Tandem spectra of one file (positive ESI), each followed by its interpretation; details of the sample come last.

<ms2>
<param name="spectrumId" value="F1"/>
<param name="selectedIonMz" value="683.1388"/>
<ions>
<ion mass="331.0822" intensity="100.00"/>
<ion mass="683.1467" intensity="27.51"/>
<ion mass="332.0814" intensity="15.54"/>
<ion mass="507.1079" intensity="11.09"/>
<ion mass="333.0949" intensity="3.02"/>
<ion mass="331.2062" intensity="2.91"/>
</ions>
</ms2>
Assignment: Composition C29H31O19+; not identified further. Likely class: Flavonoids. A better scan would help confirm this. It comes off at 5.3 min.

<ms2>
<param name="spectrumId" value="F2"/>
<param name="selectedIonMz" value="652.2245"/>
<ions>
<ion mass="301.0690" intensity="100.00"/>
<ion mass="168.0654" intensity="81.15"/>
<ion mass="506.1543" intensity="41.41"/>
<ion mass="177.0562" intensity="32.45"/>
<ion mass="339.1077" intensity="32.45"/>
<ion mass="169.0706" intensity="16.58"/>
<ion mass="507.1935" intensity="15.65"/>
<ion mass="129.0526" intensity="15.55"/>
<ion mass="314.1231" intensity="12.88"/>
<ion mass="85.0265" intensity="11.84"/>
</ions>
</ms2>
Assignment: Tentative composition C30H38NO15+. It comes off at 5.3 min.

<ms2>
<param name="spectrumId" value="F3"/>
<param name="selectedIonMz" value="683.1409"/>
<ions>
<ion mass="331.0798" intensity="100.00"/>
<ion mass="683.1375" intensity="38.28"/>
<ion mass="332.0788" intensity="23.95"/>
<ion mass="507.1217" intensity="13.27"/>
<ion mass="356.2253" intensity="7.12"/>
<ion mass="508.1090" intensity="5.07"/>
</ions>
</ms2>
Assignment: Tentative composition C29H31O19+. It comes off at 5.3 min.

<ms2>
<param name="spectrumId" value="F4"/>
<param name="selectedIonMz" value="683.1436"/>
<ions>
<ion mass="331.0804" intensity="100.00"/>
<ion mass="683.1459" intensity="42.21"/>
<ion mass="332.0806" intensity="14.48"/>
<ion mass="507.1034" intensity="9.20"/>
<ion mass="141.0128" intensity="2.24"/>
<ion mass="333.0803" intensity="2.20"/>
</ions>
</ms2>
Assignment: [M+H]+ of C29H30O19; probably Tricin 7-diglucuronoside, COc1cc(-c2cc(=O)c3c(O)cc(OC4OC(C(=O)O)C(O)C(O)C4OC4OC(C(=O)O)C(O)C(O)C4O)cc3o2)cc(OC)c1O or a near isomer. It comes off at 5.3 min.
Candidates for C29H30O19 [M+H]+, with the chance of each: Tricin 7-diglucuronoside, COc1cc(-c2cc(=O)c3c(O)cc(OC4OC(C(=O)O)C(O)C(O)C4OC4OC(C(=O)O)C(O)C(O)C4O)cc3o2)cc(OC)c1O 12%; O=C(O)C1OC(OC(=O)C2OC(Oc3cc(O)c4c(=O)cc(-c5cc(O)c(O)c(CCO)c5)oc4c3)C(O)C(O)C2O)C(O)C(O)C1O 8%; something else 80%

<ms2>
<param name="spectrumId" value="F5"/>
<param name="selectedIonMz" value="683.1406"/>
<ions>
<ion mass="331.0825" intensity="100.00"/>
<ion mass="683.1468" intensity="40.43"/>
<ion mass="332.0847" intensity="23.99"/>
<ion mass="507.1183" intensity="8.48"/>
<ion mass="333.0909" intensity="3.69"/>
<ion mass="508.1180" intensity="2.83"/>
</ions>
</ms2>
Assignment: Composition C29H31O19+; not identified further. A better scan would help confirm this. It comes off at 5.3 min.

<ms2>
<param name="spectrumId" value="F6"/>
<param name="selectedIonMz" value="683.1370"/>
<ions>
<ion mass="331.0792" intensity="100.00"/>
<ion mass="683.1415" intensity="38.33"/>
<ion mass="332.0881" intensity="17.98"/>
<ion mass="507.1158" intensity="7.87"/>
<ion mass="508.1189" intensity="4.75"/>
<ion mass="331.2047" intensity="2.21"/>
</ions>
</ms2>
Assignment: Composition C29H31O19+; not identified further. Likely class: Flavonoids. A better scan would help confirm this. It comes off at 5.3 min.

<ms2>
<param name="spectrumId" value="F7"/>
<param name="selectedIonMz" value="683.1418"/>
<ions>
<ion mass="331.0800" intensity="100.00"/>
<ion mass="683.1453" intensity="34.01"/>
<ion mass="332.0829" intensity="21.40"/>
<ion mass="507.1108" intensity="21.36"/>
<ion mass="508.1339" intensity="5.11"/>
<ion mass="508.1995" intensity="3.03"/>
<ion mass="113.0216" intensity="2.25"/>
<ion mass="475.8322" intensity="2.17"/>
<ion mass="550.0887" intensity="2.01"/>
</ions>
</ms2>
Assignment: Tentative composition C29H31O19+. A better scan would help confirm this. It comes off at 5.4 min.

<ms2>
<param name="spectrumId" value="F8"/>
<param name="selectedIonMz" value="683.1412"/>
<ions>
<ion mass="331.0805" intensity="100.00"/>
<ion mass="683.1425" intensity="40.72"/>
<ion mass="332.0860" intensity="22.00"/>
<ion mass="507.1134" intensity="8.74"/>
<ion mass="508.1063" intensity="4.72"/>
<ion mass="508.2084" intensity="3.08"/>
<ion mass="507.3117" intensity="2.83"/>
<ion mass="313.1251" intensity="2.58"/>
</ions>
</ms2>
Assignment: Tentative composition C29H31O19+. A better scan would help confirm this. It comes off at 5.4 min.

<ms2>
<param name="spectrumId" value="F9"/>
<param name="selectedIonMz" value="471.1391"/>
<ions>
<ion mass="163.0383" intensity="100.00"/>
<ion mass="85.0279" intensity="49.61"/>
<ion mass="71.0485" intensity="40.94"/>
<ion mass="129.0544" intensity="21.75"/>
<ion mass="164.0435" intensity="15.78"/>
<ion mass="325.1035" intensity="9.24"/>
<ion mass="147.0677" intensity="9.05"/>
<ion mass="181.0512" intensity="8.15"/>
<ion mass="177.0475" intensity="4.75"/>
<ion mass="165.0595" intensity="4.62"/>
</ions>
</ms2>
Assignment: Reads as metal adduct ion. It comes off at 5.8 min.

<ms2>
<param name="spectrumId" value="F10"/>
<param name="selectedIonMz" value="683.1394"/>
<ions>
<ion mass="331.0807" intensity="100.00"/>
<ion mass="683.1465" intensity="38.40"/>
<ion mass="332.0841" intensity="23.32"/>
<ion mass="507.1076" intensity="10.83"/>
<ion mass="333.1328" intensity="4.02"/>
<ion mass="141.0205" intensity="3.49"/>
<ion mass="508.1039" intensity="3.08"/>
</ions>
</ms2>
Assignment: Composition C29H31O19+; not identified further. A better scan would help confirm this. It comes off at 5.8 min.

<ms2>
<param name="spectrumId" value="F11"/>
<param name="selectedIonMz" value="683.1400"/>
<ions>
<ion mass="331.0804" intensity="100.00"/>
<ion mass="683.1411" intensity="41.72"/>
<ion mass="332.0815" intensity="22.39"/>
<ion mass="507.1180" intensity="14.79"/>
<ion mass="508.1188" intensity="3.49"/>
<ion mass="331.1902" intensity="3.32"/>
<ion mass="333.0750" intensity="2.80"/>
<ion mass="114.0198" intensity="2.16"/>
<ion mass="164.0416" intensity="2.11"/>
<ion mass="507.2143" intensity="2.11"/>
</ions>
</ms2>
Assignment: Composition C29H31O19+; not identified further. A better scan would help confirm this. It comes off at 5.8 min.

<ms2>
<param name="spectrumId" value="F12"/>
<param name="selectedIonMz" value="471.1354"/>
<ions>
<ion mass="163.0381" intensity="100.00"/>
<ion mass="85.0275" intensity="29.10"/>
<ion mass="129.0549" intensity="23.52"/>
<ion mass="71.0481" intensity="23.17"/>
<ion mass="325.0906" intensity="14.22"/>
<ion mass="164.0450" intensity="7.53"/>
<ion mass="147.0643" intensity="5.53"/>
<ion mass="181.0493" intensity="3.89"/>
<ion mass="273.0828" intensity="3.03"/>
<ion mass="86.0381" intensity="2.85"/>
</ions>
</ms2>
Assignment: Reads as metal adduct ion. It comes off at 5.9 min.

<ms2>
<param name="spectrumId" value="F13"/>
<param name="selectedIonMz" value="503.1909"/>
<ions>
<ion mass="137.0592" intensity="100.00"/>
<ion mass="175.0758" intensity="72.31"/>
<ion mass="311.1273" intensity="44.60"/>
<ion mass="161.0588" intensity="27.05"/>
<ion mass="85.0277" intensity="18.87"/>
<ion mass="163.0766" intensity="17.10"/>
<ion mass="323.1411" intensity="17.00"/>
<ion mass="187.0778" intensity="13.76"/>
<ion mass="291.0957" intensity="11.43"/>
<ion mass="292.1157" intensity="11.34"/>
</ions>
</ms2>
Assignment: Assigned ions: 311.1273 C19H19O4+, 175.0758 C11H11O2+, 137.0592 C8H9O2+. [M+H-H2O]+ of C26H32O11; probably Dehydrodiconiferyl alcohol 4-O-beta-D-glucopyranoside, COc1cc(C2Oc3c(OC)cc(C=CCO)cc3C2CO)ccc1OC1OC(CO)C(O)C(O)C1O or a near isomer. It comes off at 6.5 min.
Candidates for C26H32O11 [M+H-H2O]+, with the chance of each: Dehydrodiconiferyl alcohol 4-O-beta-D-glucopyranoside, COc1cc(C2Oc3c(OC)cc(C=CCO)cc3C2CO)ccc1OC1OC(CO)C(O)C(O)C1O 12%; something else 88%

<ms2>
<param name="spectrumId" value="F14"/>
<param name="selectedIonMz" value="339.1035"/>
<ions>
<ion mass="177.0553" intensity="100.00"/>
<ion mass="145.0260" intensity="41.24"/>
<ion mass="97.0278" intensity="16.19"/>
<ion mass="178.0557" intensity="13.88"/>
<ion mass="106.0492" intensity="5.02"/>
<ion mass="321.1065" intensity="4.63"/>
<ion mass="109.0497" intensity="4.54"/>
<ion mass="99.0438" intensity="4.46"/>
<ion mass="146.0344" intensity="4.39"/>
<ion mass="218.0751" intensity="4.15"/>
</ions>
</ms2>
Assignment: Tentative composition C16H19O8+. A better scan would help confirm this. It comes off at 6.6 min.

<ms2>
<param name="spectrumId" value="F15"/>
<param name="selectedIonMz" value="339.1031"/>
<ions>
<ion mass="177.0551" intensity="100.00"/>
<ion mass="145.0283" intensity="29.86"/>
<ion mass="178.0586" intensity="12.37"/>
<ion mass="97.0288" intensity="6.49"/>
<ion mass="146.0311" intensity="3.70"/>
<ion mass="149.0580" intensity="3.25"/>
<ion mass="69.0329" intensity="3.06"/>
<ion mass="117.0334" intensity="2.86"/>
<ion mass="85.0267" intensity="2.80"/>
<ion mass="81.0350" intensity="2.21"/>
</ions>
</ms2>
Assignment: Tentative composition C16H19O8+. A better scan would help confirm this. It comes off at 6.7 min.

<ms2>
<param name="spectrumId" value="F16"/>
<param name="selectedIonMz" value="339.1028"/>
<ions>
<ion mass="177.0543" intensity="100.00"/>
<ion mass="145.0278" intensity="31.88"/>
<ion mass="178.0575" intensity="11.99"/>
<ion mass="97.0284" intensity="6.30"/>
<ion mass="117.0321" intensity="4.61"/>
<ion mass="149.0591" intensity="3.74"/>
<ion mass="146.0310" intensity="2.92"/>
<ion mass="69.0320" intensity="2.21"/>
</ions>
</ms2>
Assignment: C16H19O8+; most likely C16H20O9 as [M+H-H2O]+. No structure assigned. A better scan would help confirm this. It comes off at 6.7 min.

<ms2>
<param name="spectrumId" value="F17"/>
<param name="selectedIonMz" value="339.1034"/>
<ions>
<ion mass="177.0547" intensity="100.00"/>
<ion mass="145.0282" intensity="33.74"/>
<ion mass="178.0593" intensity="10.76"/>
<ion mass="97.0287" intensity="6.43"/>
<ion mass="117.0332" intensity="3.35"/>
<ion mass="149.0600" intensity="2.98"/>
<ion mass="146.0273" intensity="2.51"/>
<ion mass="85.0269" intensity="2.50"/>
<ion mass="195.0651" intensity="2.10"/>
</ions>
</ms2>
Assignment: C16H19O8+; most likely C16H20O9 as [M+H-H2O]+. No structure assigned. A better scan would help confirm this. It comes off at 6.7 min.

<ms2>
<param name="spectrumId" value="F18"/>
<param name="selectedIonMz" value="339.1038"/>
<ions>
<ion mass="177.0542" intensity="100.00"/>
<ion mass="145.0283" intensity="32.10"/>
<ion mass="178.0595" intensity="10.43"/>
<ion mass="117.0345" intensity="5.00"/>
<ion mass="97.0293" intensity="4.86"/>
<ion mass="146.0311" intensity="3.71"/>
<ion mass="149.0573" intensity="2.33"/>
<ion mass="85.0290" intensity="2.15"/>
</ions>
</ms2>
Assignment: Tentative composition C16H19O8+. Likely class: Cinnamic acids and derivatives. It comes off at 6.8 min.

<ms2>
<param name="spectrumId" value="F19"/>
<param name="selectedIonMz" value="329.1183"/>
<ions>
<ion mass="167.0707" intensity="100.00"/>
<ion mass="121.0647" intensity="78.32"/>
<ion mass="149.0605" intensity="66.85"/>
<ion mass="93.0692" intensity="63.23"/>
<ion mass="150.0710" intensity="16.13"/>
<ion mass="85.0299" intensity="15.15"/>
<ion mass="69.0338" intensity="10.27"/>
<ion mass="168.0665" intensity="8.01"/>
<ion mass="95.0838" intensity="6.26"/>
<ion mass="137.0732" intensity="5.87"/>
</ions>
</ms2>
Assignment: Fragment formulas: 167.0707 C9H11O3+, 149.0605 C9H9O2+, 121.0647 C8H9O+, 93.0692 C7H9+, 85.0299 C4H5O2+, 69.0338 C4H5O+. C15H21O8+; most likely C15H20O8 as [M+H]+. No structure assigned. It comes off at 7.2 min.

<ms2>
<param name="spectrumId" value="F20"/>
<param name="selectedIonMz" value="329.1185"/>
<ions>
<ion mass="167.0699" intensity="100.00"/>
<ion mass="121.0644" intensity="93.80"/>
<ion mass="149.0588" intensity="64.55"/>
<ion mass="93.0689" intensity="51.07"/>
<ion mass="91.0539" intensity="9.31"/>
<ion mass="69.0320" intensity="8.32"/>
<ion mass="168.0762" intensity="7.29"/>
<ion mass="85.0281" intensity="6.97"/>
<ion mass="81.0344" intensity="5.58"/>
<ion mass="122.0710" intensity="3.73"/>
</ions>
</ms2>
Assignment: Composition C15H21O8+; not identified further. A better scan would help confirm this. It comes off at 7.2 min.

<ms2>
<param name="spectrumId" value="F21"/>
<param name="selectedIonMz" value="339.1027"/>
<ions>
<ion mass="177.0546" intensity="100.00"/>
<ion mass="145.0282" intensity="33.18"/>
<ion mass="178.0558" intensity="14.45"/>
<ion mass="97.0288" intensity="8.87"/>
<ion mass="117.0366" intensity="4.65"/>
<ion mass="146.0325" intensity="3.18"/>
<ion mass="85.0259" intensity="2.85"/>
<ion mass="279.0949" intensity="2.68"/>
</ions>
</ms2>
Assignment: Tentative composition C16H19O8+. A better scan would help confirm this. It comes off at 7.7 min.

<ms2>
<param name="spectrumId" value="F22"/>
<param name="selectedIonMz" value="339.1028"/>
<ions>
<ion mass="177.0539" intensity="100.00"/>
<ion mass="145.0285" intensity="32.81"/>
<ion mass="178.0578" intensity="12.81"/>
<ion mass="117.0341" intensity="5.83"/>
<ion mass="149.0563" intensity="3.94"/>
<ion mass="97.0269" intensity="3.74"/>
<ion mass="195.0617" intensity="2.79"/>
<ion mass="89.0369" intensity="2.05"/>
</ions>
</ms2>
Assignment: C16H19O8+; most likely C16H20O9 as [M+H-H2O]+. No structure assigned. A better scan would help confirm this. It comes off at 7.7 min.

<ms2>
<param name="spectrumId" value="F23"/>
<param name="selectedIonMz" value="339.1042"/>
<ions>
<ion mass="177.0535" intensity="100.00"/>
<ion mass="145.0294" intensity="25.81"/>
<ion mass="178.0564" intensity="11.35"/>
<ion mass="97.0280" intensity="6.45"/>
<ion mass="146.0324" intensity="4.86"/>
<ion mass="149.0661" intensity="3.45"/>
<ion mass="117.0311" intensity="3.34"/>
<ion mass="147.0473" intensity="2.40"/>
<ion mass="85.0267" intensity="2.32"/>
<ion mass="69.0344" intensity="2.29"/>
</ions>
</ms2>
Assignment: Fragment formulas: 177.0535 C10H9O3+, 145.0294 C9H5O2+, 97.0280 C5H5O2+. Tentative composition C16H19O8+. It comes off at 7.7 min.

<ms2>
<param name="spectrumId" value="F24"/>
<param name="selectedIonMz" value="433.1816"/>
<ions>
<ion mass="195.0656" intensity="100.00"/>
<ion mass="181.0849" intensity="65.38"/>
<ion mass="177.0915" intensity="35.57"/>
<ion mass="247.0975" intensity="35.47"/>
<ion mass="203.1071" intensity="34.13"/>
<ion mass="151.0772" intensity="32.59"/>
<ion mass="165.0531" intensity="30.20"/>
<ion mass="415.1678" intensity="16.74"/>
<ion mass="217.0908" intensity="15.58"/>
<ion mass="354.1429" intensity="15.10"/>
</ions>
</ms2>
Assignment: Tentative composition C23H29O8+. This ion alone may not settle the call. It comes off at 10.2 min.

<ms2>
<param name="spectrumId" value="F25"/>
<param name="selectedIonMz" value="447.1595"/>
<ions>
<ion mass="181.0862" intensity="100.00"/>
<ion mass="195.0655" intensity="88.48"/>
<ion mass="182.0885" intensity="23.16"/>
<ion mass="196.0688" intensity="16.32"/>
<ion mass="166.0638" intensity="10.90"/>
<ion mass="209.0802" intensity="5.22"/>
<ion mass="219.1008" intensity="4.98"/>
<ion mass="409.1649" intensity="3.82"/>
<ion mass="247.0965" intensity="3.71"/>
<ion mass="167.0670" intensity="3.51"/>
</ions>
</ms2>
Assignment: Assigned ions: 219.1008 C13H15O3+, 209.0802 C11H13O4+, 195.0655 C10H11O4+, 181.0862 C10H13O3+. Tentative composition C23H27O9+. It comes off at 10.7 min.

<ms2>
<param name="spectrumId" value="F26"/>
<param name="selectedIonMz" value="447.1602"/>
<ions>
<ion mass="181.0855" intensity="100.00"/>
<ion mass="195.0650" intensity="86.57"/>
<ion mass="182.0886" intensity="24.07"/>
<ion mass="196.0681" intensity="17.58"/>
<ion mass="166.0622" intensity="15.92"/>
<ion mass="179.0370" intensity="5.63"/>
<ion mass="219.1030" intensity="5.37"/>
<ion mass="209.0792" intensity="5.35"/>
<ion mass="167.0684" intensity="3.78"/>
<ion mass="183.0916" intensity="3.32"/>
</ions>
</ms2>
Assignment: Tentative composition C23H27O9+. It comes off at 10.7 min.

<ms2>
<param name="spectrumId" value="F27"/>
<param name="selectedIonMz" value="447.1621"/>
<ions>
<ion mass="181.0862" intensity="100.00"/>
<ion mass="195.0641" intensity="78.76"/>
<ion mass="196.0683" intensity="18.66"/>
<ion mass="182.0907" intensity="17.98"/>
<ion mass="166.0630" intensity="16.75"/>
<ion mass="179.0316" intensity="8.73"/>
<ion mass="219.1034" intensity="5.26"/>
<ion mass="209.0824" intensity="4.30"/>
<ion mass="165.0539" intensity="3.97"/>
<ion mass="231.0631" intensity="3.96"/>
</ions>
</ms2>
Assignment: Assigned ions: 219.1034 C13H15O3+, 209.0824 C11H13O4+, 195.0641 C10H11O4+, 181.0862 C10H13O3+, 179.0316 C9H7O4+. Tentative composition C23H27O9+. It comes off at 10.7 min.

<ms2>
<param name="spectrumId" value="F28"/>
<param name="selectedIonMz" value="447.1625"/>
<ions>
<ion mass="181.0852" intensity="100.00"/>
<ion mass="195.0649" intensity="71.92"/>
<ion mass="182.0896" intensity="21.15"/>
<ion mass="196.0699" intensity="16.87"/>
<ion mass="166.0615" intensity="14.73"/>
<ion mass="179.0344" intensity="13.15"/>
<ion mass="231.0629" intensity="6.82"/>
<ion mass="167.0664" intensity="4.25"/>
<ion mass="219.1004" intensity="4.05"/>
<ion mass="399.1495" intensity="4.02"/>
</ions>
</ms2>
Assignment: Fragment formulas: 231.0629 C13H11O4+, 219.1004 C13H15O3+, 195.0649 C10H11O4+, 181.0852 C10H13O3+, 179.0344 C9H7O4+. Tentative composition C23H27O9+. It comes off at 10.7 min.

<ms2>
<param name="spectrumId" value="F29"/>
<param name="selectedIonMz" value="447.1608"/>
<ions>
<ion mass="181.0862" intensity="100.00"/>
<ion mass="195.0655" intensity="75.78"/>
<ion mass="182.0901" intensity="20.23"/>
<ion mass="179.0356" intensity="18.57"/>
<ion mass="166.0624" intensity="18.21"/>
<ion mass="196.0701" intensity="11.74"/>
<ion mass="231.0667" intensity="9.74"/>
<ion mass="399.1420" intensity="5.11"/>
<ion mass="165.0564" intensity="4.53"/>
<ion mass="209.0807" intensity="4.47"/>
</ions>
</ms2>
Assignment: Tentative composition C23H27O9+. It comes off at 10.7 min.

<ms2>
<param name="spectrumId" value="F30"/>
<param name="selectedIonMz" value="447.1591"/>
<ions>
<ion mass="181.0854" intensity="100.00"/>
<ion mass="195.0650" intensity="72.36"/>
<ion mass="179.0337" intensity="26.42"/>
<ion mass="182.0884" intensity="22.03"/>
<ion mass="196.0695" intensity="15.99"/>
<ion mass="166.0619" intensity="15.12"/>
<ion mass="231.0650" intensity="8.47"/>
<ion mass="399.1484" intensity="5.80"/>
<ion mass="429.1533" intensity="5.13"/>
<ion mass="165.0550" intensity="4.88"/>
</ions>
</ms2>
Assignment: Tentative composition C23H27O9+. It comes off at 10.7 min.

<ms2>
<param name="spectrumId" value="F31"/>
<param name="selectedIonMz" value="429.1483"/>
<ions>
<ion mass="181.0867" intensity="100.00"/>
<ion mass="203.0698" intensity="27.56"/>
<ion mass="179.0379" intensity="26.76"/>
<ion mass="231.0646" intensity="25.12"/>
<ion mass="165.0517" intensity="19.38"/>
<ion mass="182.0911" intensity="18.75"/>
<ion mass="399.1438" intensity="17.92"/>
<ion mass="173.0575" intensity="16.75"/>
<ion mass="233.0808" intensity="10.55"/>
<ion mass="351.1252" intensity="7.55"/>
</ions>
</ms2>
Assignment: Composition C23H25O8+; not identified further. A better scan would help confirm this. It comes off at 10.8 min.

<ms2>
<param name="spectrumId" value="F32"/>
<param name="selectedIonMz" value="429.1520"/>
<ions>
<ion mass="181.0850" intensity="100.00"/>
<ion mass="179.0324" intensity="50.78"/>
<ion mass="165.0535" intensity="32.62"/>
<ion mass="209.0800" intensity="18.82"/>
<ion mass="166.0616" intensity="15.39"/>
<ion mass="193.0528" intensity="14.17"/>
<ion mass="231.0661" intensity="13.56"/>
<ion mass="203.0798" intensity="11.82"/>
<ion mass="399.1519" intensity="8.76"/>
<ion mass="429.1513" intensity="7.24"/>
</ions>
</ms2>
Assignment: Tentative composition C23H25O8+. It comes off at 10.9 min.

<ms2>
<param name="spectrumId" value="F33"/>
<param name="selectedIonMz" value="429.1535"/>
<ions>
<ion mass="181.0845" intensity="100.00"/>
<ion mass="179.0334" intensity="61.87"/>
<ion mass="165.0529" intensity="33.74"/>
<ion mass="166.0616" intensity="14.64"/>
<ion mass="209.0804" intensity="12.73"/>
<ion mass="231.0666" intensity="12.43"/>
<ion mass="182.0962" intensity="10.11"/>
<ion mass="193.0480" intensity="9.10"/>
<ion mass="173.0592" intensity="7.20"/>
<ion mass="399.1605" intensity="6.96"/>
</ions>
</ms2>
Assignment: Assigned ions: 181.0845 C10H13O3+, 179.0334 C9H7O4+, 165.0529 C9H9O3+. Tentative composition C23H25O8+. It comes off at 10.9 min.

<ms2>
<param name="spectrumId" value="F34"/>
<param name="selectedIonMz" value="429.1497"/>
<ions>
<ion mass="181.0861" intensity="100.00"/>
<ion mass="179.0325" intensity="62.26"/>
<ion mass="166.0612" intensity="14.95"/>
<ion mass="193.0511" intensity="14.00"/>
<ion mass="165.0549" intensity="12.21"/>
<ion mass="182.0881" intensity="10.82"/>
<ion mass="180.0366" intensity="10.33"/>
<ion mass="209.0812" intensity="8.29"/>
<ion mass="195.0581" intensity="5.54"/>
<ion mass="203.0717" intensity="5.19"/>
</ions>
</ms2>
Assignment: Tentative composition C23H25O8+. It comes off at 10.9 min.

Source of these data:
Sample origin: Leucophyllum frutescens
Acquired on: micrOTOF-Q II
Material: leaf extract
Phylogenetic clade: o
Setting: non-Australian
Study: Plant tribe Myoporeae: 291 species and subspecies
Tags: Eremophila, Scrophulariaceae, Myoporeae, diterpenoid, serrulatane, viscidane
